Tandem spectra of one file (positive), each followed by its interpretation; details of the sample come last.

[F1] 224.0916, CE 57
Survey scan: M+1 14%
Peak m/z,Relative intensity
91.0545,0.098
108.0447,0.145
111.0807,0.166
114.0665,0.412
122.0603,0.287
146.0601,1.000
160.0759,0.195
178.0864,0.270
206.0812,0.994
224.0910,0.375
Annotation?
Neutral losses: H2O to 206.0812, CH2O2 to 178.0864, CH2O2 + H2O to 160.0759. Fragment formulas: 206.0812 C11H12NO3+, 178.0864 C10H12NO2+, 146.0601 C9H8NO+, 122.0603 C7H8NO+. Likely formula C11H13NO4 ([M+H]+, ion C11H14NO4+). (p = 0.83). Elutes at 1.0 min.

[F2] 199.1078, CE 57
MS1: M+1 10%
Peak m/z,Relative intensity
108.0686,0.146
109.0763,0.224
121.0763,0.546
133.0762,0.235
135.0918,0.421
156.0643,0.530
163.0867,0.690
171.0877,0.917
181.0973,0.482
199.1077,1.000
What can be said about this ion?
Neutral losses: H2O to 181.0973, 2 H2O to 163.0867, CH2O2 + H2O to 135.0918. Main product ions: 181.0973 C9H13N2O2+, 163.0867 C9H11N2O+, 121.0763 C7H9N2+. Likely formula C9H14N2O3 ([M+H]+, ion C9H15N2O3+). (p = 0.93). Elutes at 1.0 min.
Candidates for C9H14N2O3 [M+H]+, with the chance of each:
- 26% 2-Methyl-3-(2',3',4'-trihydroxybutyl)pyrazine, Cc1nccnc1CC(O)C(O)CO
- 13% 4-(6-methylpyrazin-2-yl)butane-1,2,3-triol, Cc1cncc(CC(O)C(O)CO)n1
- 61% other

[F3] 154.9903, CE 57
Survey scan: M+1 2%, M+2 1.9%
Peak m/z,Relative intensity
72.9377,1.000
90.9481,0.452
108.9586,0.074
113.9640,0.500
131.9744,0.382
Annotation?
Reads as inorganic or metal-containing ion. (p = 0.80). Elutes at 0.9 min.

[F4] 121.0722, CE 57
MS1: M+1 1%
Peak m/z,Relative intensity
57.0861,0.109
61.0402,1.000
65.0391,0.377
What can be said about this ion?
Ion formula probably C2H9N4O2+. (p = 0.55). Elutes at 0.9 min.

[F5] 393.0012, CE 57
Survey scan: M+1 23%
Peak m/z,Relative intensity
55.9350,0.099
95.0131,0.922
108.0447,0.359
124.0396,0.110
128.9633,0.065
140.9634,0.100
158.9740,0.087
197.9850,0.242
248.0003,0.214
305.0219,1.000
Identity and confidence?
Small ions: 124.0396 C6H6NO2+, 108.0447 C6H6NO+, 95.0131 C5H3O2+. Elutes at 1.0 min.

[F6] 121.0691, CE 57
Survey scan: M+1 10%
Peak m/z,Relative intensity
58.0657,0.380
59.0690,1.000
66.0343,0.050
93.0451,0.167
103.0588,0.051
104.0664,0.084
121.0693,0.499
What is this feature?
Ion formula C4H10NO3+; adduct and structure open. The selected precursor is its M+1 isotope peak. Elutes at 1.0 min.

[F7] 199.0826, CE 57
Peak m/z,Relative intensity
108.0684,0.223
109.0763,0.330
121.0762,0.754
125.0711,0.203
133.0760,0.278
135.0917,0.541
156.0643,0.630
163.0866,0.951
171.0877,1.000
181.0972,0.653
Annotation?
Neutral losses: CO to 171.0877. Fragment formulas: 171.0877 C6H11N4O2+, 125.0711 C6H9N2O+, 109.0763 C6H9N2+. Likely formula C7H10N4O3 ([M+H]+, ion C7H11N4O3+). The spectrum may be mixed. Elutes at 1.0 min.

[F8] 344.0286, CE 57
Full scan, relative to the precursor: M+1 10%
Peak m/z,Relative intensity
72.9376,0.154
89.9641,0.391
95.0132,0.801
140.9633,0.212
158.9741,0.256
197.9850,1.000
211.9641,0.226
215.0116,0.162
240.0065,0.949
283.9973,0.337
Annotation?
Small ions: 95.0132 C5H3O2+. Elutes at 1.0 min.

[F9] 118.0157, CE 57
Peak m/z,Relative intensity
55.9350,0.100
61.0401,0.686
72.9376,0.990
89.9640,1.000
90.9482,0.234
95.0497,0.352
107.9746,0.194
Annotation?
Reads as inorganic or metal-containing ion. (p = 0.65) The spectrum may be mixed. Elutes at 0.9 min.

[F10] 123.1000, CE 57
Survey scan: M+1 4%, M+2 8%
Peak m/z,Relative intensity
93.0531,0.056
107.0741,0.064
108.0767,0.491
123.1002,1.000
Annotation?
Ion formula C8H12N+; adduct and structure open. The selected precursor is its M+1 isotope peak. Elutes at 1.0 min.

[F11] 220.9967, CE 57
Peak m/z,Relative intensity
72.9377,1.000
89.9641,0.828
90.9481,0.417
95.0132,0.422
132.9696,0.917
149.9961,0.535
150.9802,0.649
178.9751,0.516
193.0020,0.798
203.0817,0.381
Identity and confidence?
Reads as inorganic or metal-containing ion. (p = 0.80). Elutes at 1.0 min.

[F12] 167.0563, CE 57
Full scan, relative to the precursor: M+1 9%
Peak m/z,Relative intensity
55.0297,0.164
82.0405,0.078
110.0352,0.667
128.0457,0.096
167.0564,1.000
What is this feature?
Fragment formulas: 128.0457 C4H6N3O2+, 110.0352 C4H4N3O+, 55.0297 C2H3N2+. Tentatively 1-Methylxanthine, Cn1c(=O)[nH]c2nc[nH]c2c1=O (C6H6N4O2, [M+H]+). (p = 0.67). Elutes at 1.0 min.
Candidates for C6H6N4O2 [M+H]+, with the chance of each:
- 67% 1-Methylxanthine, Cn1c(=O)[nH]c2nc[nH]c2c1=O
- 33% other

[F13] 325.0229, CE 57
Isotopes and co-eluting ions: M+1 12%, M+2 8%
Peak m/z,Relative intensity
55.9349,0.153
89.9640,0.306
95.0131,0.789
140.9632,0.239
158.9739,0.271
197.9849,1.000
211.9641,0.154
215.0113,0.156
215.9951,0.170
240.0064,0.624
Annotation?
Likely iron adduct ion: FeC10H13N4O5+. (p = 0.72). Elutes at 1.0 min.

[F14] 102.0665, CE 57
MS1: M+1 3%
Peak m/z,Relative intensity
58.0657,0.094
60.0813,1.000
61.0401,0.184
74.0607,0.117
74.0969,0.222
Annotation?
Likely formula C3H7N3O ([M+H]+, ion C3H8N3O+). Elutes at 0.9 min.

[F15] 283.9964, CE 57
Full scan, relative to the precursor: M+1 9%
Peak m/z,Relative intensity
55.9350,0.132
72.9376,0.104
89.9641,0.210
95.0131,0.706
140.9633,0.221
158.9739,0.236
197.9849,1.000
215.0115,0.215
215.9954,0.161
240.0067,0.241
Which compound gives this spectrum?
Reads as inorganic or metal-containing ion. (p = 0.80). Elutes at 1.0 min.

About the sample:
Acquired on: Thermo Q Exactive HF hybrid Orbitrap
This injection: medium: Brain Heart Infusion; run type: medium control; material: bacterial growth medium; chromatography: HILIC; ACQUITY UPLC BEH Amide (150 x 2.1mm,1.7um)
Study: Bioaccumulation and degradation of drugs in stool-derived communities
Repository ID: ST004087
